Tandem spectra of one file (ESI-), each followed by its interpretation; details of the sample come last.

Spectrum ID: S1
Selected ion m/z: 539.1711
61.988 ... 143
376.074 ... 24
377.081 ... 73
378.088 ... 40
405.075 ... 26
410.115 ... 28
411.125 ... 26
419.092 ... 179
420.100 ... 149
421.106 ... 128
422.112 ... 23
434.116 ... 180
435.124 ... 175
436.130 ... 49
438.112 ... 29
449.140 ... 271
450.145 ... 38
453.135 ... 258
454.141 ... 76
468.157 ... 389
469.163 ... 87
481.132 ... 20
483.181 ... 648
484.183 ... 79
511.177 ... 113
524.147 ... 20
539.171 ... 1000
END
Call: Mass differences fit CO to 511.177. Fragment formulas: 511.177 C31H27O7-, 483.181 C30H27O6-, 453.135 C28H21O6-, 449.140 C29H21O5-, 435.124 C28H19O5-, 419.092 C27H15O5-. Ion formula probably C32H27O8-. Confidence 0.63. Collision energy 27.5.

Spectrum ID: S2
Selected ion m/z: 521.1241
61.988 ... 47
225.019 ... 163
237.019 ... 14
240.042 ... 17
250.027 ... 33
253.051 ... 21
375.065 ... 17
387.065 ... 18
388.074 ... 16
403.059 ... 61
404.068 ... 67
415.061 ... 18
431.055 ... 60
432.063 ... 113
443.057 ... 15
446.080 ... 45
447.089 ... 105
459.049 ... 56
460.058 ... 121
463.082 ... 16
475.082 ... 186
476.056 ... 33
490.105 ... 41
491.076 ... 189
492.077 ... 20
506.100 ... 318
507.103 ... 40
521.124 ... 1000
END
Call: Ion formula probably C31H21O8-. Collision energy 27.5.

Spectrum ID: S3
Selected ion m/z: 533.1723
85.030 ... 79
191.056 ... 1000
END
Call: Ion formula probably C19H33O17-. Confidence 0.82. Collision energy 27.5.

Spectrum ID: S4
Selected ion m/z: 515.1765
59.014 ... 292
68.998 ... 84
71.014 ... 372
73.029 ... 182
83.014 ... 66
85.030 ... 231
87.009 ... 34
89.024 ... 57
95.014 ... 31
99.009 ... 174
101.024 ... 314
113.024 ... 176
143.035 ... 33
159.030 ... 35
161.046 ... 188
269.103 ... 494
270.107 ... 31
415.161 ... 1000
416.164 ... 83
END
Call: Main product ions: 415.161 C19H27O10-, 269.103 C13H17O6-. Ion C23H31O13-, likely [M-H]- of C23H32O13; structure open. Confidence 0.73. Collision energy 27.5.

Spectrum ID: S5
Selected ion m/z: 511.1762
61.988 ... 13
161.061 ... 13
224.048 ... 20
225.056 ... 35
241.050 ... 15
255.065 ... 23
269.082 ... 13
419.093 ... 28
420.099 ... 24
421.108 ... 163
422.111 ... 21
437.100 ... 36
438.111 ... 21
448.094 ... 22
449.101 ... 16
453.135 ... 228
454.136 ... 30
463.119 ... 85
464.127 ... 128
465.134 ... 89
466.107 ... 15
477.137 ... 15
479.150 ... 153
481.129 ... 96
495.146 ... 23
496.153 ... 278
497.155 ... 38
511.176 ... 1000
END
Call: Mass differences fit CH4O to 479.150, C2H6O to 465.134. No confident formula. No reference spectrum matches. Collision energy 27.5.

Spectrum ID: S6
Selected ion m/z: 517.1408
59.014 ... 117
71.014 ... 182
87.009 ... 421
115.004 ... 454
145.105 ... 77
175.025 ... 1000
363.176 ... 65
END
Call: By mass alone: 115.004 C4H3O4-, 87.009 C3H3O3-, 71.014 C3H3O2-, 59.014 C2H3O2-. No confident formula. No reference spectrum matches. Collision energy 27.5.

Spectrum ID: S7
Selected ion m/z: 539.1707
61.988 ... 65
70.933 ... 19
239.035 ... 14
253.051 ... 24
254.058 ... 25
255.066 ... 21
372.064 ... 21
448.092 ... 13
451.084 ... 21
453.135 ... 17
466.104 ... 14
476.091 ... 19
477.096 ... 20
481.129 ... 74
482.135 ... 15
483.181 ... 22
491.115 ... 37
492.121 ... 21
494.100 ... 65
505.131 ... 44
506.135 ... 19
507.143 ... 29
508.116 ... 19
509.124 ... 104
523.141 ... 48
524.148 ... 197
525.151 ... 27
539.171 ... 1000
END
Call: Candidate ion formulas, none certain: C24H31N2O10S- 0.54. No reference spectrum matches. Collision energy 27.5.

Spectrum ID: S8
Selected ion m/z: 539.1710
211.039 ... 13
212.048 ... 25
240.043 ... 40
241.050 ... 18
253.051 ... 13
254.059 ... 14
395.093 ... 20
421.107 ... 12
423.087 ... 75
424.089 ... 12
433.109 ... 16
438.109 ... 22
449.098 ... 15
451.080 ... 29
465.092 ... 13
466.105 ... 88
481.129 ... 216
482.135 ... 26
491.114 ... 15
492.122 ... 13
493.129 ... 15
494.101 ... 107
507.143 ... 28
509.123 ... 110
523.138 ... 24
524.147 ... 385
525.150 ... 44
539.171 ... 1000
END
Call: No confident formula. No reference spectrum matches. Collision energy 27.5.

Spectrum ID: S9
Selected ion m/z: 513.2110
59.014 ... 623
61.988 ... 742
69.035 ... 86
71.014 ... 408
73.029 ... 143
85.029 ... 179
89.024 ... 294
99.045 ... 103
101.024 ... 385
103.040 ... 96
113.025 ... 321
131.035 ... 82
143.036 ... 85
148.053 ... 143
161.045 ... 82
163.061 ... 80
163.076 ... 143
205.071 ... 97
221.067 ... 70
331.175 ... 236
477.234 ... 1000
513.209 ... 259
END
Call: By mass alone: 113.025 C5H5O3-, 101.024 C4H5O3-, 99.045 C5H7O2-, 89.024 C3H5O3-, 85.029 C4H5O2-, 73.029 C3H5O2-, 71.014 C3H3O2-, 59.014 C2H3O2-. No confident formula. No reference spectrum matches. Collision energy 27.5.

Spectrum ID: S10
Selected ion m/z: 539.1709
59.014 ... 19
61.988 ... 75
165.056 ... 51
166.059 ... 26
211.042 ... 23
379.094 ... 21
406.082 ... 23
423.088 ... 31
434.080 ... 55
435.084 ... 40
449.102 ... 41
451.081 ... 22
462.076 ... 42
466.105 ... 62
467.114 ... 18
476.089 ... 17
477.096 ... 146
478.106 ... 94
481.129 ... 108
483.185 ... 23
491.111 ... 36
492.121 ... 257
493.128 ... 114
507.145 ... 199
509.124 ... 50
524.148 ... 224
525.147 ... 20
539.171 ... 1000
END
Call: Mass differences fit CH4O to 507.145. Ion formula probably C32H27O8-. Collision energy 27.5.

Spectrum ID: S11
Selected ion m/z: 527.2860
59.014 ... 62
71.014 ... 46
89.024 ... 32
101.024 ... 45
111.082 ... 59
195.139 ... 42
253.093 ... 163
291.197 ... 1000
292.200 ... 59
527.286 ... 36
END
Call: Ion C27H43O10-, likely [M-H]- of C27H44O10; structure open. Class: Fatty Acyls. Confidence 0.86. Collision energy 27.5.

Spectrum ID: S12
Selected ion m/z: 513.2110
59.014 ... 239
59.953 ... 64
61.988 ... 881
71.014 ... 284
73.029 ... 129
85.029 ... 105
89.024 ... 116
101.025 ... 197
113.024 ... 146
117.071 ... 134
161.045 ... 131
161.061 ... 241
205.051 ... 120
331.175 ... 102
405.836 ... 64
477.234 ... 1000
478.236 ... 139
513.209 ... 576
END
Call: By mass alone: 117.071 C9H9-, 113.024 C5H5O3-, 101.025 C4H5O3-, 85.029 C4H5O2-, 73.029 C3H5O2-, 71.014 C3H3O2-, 59.014 C2H3O2-. No confident formula. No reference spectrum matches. Collision energy 27.5.

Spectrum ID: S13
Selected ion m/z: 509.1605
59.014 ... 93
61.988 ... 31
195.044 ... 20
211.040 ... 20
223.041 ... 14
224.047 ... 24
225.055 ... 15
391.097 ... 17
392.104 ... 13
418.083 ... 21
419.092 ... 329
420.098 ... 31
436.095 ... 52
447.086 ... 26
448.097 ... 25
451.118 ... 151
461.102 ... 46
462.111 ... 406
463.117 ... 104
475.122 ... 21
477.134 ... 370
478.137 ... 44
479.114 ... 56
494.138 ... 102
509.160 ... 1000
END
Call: Mass differences fit CH4O to 477.134. Ion formula probably C31H25O7-. Confidence 0.82. Collision energy 27.5.

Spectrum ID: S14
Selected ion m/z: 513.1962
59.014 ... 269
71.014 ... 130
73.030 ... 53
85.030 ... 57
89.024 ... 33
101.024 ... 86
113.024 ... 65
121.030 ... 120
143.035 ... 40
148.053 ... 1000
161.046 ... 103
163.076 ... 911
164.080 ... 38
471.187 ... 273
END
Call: Mass differences fit C2H2O to 471.187. By mass alone: 113.024 C5H5O3-, 101.024 C4H5O3-, 85.030 C4H5O2-, 73.030 C3H5O2-, 71.014 C3H3O2-, 59.014 C2H3O2-. No confident formula. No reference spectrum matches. Collision energy 27.5.

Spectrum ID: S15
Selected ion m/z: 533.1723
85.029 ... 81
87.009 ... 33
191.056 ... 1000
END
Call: Fragment formulas: 191.056 C7H11O6-, 85.029 C4H5O2-. Ion formula probably C19H33O17-. Confidence 0.82. Collision energy 27.5.

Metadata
Species named by the depositors: Arundina graminifolia
Instrument: Q Exactive
Dataset: Reference metabolome of Arundina graminifolia, several tissues, redundant spectra removed
